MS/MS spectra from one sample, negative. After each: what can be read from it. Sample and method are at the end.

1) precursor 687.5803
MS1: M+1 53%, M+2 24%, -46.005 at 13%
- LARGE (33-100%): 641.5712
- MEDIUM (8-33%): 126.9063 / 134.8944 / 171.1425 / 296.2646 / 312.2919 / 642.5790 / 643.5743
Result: Best ion formula, uncertain: C40H79O8-. A better scan would help confirm this. (p = 0.72). tR 627 s.
Annotated peaks: 641.5712: C39H77O6- loss of CH2O2

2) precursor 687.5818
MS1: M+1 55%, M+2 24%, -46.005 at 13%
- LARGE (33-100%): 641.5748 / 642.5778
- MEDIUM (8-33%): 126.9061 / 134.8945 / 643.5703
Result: Reads as inorganic or metal-containing ion. (p = 0.80). tR 629 s.

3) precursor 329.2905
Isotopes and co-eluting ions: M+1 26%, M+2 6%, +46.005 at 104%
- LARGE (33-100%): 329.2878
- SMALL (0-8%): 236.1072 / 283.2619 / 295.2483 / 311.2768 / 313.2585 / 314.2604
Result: Best ion formula, uncertain: C19H38NO3-. What was isolated is the M+1 isotope of that ion. tR 629 s.

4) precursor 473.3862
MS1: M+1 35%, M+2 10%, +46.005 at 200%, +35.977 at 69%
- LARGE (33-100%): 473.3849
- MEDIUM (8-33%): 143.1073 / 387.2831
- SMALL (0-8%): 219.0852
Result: Best ion formula, uncertain: C27H53O6-. A better scan would help confirm this. tR 630 s.

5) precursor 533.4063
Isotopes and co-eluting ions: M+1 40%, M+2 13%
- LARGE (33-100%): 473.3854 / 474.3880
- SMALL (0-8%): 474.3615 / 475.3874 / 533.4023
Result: Best ion formula, uncertain: C29H57O8-. This ion alone may not settle the call. (p = 0.67). tR 630 s.
Annotated peaks: 533.4023: C29H57O8- (precursor); 473.3854: C27H53O6- loss of C2H4O2

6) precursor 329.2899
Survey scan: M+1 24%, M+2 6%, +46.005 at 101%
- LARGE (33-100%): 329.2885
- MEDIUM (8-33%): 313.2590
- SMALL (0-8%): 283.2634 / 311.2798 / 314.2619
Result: Best ion formula, uncertain: C20H41OS-. A better scan would help confirm this. tR 631 s.

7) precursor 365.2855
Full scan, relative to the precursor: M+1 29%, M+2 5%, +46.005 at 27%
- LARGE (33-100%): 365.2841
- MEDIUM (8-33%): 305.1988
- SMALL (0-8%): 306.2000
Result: Ion formula C26H37O-; adduct and structure open. This ion alone may not settle the call. tR 632 s.

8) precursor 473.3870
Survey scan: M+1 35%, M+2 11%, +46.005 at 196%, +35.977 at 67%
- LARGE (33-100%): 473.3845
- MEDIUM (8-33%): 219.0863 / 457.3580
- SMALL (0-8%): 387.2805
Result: Best ion formula, uncertain: C27H53O6-. A better scan would help confirm this. tR 632 s.

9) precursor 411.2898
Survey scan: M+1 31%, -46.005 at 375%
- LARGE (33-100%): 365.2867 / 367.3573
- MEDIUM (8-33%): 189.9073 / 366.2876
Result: Ion formula C27H39O3-; adduct and structure open. A better scan would help confirm this. Some main peaks are unassigned, so the spectrum may be mixed. tR 632 s.

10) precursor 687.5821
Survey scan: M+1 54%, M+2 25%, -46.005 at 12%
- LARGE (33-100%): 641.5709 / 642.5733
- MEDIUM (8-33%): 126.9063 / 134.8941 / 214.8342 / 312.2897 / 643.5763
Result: Reads as inorganic or metal-containing ion. (p = 0.80). tR 633 s.

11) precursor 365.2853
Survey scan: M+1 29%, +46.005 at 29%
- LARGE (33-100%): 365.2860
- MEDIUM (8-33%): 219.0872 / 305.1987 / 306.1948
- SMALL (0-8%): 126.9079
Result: Best ion formula, uncertain: C26H37O-. This ion alone may not settle the call. tR 634 s.

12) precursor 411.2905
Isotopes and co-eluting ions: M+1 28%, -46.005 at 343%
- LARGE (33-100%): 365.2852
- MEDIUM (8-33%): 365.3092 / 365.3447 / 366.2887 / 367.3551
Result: Ion formula C27H39O3-; adduct and structure open. A better scan would help confirm this. (p = 0.90). tR 634 s.
Annotated peaks: 365.2852: C26H37O- loss of CH2O2

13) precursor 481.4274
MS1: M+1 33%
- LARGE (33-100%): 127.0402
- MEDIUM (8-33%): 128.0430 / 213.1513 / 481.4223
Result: Best ion formula, uncertain: C30H57O4-. Class: Fatty Acyls. (p = 0.67). tR 634 s.
Structure candidates for C30H58O4 [M-H]-, most likely first: 6-oxo-6-tetracosan-12-yloxyhexanoic acid, CCCCCCCCCCCCC(CCCCCCCCCCC)OC(=O)CCCCC(=O)O 0.26; 6-oxo-6-tetracosan-11-yloxyhexanoic acid, CCCCCCCCCCCCCC(CCCCCCCCCC)OC(=O)CCCCC(=O)O 0.06; 6-(2-methyltricosan-10-yloxy)-6-oxohexanoic acid, CCCCCCCCCCCCCC(CCCCCCCC(C)C)OC(=O)CCCCC(=O)O 0.06; none of these 0.62
Annotated peaks: 481.4223: C30H57O4- (precursor); 127.0402: C6H7O3-

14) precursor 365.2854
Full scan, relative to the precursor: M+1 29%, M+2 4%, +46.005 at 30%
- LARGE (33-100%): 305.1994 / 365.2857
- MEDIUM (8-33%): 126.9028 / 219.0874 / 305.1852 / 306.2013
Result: Best ion formula, uncertain: C26H37O-. This ion alone may not settle the call. tR 636 s.

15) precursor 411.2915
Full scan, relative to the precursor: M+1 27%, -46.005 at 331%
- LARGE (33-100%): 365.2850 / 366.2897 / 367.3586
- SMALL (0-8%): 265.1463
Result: Ion formula C27H39O3-; adduct and structure open. A better scan would help confirm this. (p = 0.97). tR 636 s.
Annotated peaks: 365.2850: C26H37O- loss of CH2O2

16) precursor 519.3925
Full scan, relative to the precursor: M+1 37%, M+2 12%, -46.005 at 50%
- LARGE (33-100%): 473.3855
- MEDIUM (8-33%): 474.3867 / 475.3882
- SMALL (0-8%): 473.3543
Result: Best ion formula, uncertain: C28H55O8-. A better scan would help confirm this. (p = 0.84). tR 636 s.
Annotated peaks: 473.3855: C27H53O6- loss of CH2O2

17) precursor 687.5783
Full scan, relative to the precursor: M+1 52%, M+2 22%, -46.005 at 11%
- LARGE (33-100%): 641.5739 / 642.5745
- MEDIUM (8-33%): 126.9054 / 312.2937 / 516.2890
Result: Best ion formula, uncertain: C40H79O8-. A better scan would help confirm this. tR 637 s.

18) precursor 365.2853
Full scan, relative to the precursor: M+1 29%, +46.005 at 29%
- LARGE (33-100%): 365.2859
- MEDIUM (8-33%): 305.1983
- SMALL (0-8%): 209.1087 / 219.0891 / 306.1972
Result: Best ion formula, uncertain: C26H37O-. This ion alone may not settle the call. tR 638 s.

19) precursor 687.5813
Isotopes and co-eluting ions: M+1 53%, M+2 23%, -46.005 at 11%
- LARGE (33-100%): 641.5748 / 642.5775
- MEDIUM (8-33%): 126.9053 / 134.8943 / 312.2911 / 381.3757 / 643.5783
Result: Reads as inorganic or metal-containing ion. (p = 0.80). tR 640 s.

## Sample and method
Species: Asparagopsis taxiformis
Mass spectrometer: Bruker timsTOF
Preparation in this study: Freeze-dried biomass extracted with DCM:MeOH 2:1, fractionated by VLC (B', D', F', H', I'); Kinetex C18 reversed phase, water/acetonitrile with formic acid gradient, timsTOF Pro 2, negative ESI, DDA.
Material: gametophyte thalli
Time: Summer
Sampling year: 2021
This injection: fractiontype: B'
Study: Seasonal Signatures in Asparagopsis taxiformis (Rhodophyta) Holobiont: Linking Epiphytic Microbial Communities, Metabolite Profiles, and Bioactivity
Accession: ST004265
